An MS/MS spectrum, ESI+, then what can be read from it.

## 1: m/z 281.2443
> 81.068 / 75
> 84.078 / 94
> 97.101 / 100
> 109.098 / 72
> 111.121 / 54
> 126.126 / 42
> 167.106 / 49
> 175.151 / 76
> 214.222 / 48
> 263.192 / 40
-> Best ion formula, uncertain: C18H33O2+. This scan alone may not settle the call. Much of the strong signal is not assigned to this ion. RT 507 s.

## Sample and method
Source: Homo sapiens
MS platform: maXis
Preparation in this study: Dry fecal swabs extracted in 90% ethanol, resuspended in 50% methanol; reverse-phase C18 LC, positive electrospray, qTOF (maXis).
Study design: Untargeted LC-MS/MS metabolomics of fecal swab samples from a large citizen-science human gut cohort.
Clinical group: unhealthy (not otherwise specified)
Extract: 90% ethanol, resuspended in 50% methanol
Material: feces
Study: AmericanGut3K dataset
Keywords: Fecal
Accession: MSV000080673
